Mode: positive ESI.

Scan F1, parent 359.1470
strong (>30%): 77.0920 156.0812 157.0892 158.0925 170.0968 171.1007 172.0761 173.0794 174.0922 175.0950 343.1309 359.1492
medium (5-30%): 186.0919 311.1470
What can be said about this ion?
Low-mass fragments fit 156.0812 C11H10N+. No formula scored well. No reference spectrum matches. Retention time: 1114 s.

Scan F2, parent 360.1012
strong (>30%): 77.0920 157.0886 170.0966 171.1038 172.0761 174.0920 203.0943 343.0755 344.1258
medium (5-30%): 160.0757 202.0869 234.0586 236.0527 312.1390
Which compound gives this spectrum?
Ion C17H18N3O4S+, likely [M+H]+ of C17H17N3O4S; structure open. Retention time: 1114 s.
Assigned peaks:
  343.0755 C17H15N2O4S+ loss of NH3
  234.0586 C12H12NO2S+
  203.0943 C12H13NO2+•
  202.0869 C12H12NO2+
  172.0761 C11H10NO+
  160.0757 C10H10NO+
  157.0886 C11H11N+•

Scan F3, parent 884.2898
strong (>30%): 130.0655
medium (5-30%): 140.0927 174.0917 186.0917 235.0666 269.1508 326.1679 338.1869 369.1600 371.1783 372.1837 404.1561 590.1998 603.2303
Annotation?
Low-mass fragments fit 130.0655 C9H8N+. Possible markers: 130.0655 (indole methylene). No formula scored well. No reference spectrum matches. Retention time: 1115 s.

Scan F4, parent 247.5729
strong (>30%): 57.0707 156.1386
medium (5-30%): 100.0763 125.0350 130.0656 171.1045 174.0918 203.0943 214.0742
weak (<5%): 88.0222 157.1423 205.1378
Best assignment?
No formula scored well. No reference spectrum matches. Retention time: 1115 s.

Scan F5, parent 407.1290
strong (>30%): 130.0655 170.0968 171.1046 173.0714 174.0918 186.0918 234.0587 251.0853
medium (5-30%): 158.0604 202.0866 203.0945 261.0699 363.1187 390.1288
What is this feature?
Low-mass fragments fit 130.0655 C9H8N+. Possible markers: 130.0655 (indole methylene). Candidate ion formulas, none certain: C21H25Cl2N2O2+, score 0.30. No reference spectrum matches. Retention time: 1115 s.

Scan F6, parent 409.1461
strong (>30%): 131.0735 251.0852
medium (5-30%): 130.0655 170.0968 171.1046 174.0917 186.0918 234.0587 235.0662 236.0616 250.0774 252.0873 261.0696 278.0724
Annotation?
Low-mass fragments fit 130.0655 C9H8N+. Possible markers: 130.0655 (indole methylene). No formula scored well. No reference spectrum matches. Retention time: 1116 s.

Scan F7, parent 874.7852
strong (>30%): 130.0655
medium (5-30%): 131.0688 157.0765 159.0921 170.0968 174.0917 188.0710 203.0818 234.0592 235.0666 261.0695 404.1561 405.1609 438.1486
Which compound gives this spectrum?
Low-mass fragments fit 159.0921 C10H11N2+, 157.0765 C10H9N2+, 130.0655 C9H8N+. Possible markers: 159.0921 (tryptophan immonium), 130.0655 (indole methylene). No formula scored well. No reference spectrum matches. Retention time: 1116 s.

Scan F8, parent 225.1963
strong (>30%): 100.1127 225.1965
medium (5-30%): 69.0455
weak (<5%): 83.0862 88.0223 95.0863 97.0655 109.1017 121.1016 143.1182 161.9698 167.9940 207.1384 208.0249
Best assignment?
[M+H]+ of C13H24N2O; best candidate, uncertain: Dicyclohexylurea, O=C(NC1CCCCC1)NC1CCCCC1. Retention time: 1116 s.
Assigned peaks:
  225.1965 C13H25N2O+ precursor
  143.1182 C7H15N2O+ loss of C6H10
  121.1016 C9H13+
  109.1017 C8H13+
  100.1127 C6H14N+
  97.0655 C6H9O+
  95.0863 C7H11+
  83.0862 C6H11+
  69.0455 C3H5N2+
Ranked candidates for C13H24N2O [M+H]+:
  0.62 Dicyclohexylurea, O=C(NC1CCCCC1)NC1CCCCC1
  0.38 something else

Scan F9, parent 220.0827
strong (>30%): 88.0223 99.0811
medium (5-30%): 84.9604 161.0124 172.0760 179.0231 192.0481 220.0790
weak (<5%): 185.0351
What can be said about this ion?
Best ion formula, uncertain: C9H18NOS2+. Retention time: 1116 s.
Assigned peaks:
  99.0811 C6H11O+
  88.0223 C3H6NS+
Ranked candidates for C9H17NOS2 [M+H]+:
  0.13 (4-methyl-3-oxopentyl) N,N-dimethylcarbamodithioate, CC(C)C(=O)CCSC(=S)N(C)C
  0.07 (2-methyl-4-oxopentan-3-yl) N,N-dimethylcarbamodithioate, CC(=O)C(SC(=S)N(C)C)C(C)C
  0.07 2-(C-ethylsulfanylcarbonimidoyl)sulfanylcyclohexan-1-ol, CCSC(=N)SC1CCCCC1O
  0.73 something else

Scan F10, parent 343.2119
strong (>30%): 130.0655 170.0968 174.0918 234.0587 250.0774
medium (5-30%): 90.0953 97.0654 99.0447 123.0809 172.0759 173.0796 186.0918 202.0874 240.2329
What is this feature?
Low-mass fragments fit 130.0655 C9H8N+, 123.0809 C8H11O+, 99.0447 C5H7O2+, 97.0654 C6H9O+. Possible markers: 130.0655 (indole methylene). No formula scored well. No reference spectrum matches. Retention time: 1116 s.

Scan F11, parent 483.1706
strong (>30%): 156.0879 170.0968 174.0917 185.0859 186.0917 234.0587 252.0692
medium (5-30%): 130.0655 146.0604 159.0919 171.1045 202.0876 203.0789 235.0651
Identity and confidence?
Low-mass fragments fit 159.0919 C10H11N2+, 130.0655 C9H8N+. Possible markers: 159.0919 (tryptophan immonium), 130.0655 (indole methylene). Candidate ion formulas, none certain: C24H27N4O5S+, score 0.14. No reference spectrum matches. Retention time: 1116 s.

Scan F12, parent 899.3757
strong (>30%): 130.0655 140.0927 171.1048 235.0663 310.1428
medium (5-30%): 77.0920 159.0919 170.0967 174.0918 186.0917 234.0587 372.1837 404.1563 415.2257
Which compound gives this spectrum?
Low-mass fragments fit 159.0919 C10H11N2+, 130.0655 C9H8N+. Possible markers: 130.0655 (indole methylene). No formula scored well. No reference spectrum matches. Retention time: 1117 s.

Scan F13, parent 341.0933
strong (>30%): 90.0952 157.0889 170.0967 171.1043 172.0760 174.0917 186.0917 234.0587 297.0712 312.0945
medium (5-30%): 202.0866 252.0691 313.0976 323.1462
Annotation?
No formula scored well. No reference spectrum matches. Retention time: 1117 s.

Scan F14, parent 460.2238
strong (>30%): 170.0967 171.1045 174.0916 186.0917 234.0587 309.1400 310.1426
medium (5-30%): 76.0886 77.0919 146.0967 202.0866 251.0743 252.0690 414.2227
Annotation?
Low-mass fragments fit 146.0967 C10H12N+. No formula scored well. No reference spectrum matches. Retention time: 1117 s.

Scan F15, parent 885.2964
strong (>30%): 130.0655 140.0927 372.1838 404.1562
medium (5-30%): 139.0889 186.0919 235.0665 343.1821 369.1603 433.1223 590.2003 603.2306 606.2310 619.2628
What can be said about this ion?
Low-mass fragments fit 130.0655 C9H8N+. Possible markers: 130.0655 (indole methylene). No formula scored well. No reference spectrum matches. Retention time: 1117 s.

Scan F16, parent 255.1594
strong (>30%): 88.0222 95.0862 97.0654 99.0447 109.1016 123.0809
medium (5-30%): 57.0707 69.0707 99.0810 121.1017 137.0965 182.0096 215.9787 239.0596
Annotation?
Ion C14H23O4+, likely [M+H]+ of C14H22O4; structure open. Retention time: 1118 s.
Assigned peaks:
  137.0965 C9H13O+
  123.0809 C8H11O+
  121.1017 C9H13+
  109.1016 C8H13+
  99.0810 C6H11O+
  99.0447 C5H7O2+
  97.0654 C6H9O+
  95.0862 C7H11+
  69.0707 C5H9+
  57.0707 C4H9+

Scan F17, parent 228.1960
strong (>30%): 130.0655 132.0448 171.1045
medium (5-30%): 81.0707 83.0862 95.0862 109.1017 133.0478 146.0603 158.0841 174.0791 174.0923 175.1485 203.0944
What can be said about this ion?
Best ion formula, uncertain: C13H26NO2+. Some main peaks are unassigned, so the spectrum may be mixed. Retention time: 1118 s.

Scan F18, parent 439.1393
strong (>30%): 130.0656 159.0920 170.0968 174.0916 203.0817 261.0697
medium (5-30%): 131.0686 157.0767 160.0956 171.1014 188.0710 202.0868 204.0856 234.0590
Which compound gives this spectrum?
Low-mass fragments fit 159.0920 C10H11N2+, 157.0767 C10H9N2+, 130.0656 C9H8N+. Possible markers: 159.0920 (tryptophan immonium), 130.0656 (indole methylene). No formula scored well. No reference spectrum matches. Retention time: 1118 s.

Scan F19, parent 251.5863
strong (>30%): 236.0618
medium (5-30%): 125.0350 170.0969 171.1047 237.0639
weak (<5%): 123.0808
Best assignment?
No formula scored well. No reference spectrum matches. Retention time: 1119 s.

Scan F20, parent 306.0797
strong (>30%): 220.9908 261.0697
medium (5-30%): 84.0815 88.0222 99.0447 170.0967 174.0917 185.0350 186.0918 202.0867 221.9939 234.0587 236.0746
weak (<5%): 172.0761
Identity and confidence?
Best ion formula, uncertain: C15H16NO4S+. This ion alone may not settle the call. Retention time: 1119 s.
Assigned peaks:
  236.0746 C12H14NO2S+ loss of C3H2O2
  234.0587 C12H12NO2S+ loss of C3H4O2
  202.0867 C12H12NO2+
  186.0918 C12H12NO+
  172.0761 C11H10NO+
  99.0447 C5H7O2+
  88.0222 C3H6NS+
  84.0815 C5H10N+

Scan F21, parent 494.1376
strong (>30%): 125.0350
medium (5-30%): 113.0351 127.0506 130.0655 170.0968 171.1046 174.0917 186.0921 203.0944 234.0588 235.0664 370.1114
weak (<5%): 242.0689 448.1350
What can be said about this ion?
Low-mass fragments fit 130.0655 C9H8N+, 127.0506 C5H7N2O2+, 125.0350 C5H5N2O2+, 113.0351 C4H5N2O2+. Candidate ion formulas, none certain: C16H24N5O13+, score 0.17; C25H24N3O6S+, score 0.10. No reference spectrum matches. Retention time: 1119 s.

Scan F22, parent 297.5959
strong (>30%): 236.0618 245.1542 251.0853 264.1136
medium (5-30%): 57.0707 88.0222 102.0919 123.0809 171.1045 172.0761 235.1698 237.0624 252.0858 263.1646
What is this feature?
Low-mass fragments fit 57.0707 C4H9+. No formula scored well. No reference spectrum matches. Retention time: 1119 s.

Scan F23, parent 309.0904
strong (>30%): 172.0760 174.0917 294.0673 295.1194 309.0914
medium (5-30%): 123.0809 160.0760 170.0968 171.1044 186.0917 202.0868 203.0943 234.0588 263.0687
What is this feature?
Ion C14H17N2O4S+, likely [M+H]+ of C14H16N2O4S; structure open. Retention time: 1120 s.
Assigned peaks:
  309.0914 C14H17N2O4S+ precursor
  294.0673 C13H14N2O4S+•
  234.0588 C12H12NO2S+ loss of C2H5NO2
  203.0943 C12H13NO2+•
  202.0868 C12H12NO2+
  186.0917 C12H12NO+
  172.0760 C11H10NO+
  160.0760 C10H10NO+
  123.0809 C8H11O+
Ranked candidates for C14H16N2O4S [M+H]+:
  0.50 CN(C)c1cccc2c(S(=O)(=O)NCC(=O)O)cccc12
  0.50 something else

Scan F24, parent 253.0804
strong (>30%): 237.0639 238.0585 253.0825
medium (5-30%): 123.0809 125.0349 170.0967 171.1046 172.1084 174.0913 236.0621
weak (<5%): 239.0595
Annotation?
Low-mass fragments fit 125.0349 C5H5N2O2+, 123.0809 C8H11O+. No formula scored well. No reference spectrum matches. Retention time: 1120 s.

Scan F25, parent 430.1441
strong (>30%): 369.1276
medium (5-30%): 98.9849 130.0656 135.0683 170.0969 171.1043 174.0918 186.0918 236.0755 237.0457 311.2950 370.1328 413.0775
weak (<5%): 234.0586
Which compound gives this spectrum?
Low-mass fragments fit 130.0656 C9H8N+. No formula scored well. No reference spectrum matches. Retention time: 1120 s.

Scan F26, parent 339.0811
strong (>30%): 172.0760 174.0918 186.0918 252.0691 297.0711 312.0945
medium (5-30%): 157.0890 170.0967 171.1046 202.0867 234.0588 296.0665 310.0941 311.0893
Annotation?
Neutral losses: C2H2O to 297.0711. No formula scored well. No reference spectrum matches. Retention time: 1120 s.

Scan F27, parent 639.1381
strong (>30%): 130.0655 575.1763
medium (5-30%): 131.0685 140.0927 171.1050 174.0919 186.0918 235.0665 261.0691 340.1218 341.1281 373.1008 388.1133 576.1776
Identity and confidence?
Low-mass fragments fit 130.0655 C9H8N+. Possible markers: 130.0655 (indole methylene). No formula scored well. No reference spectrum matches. Retention time: 1120 s.

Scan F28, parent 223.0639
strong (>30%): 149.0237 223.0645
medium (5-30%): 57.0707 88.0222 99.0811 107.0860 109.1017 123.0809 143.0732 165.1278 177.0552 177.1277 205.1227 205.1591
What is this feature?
Low-mass fragments fit 107.0860 C8H11+, 99.0811 C6H11O+, 57.0707 C4H9+. No formula scored well. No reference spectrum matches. Retention time: 1120 s.

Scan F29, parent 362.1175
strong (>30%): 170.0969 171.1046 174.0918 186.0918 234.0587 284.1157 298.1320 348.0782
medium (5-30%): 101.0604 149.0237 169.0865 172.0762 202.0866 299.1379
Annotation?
Ion C17H20N3O4S+, likely [M+H]+ of C17H19N3O4S; structure open. Retention time: 1121 s.
Assigned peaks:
  298.1320 C17H18N2O3+•
  234.0587 C12H12NO2S+
  202.0866 C12H12NO2+
  186.0918 C12H12NO+
  172.0762 C11H10NO+
  169.0865 C9H13O3+
  149.0237 C8H5O3+
  101.0604 C5H9O2+

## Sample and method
Source given for the study: environmental samples
This injection: method: amino acid targeted analysis; material: fracking fluid
Title: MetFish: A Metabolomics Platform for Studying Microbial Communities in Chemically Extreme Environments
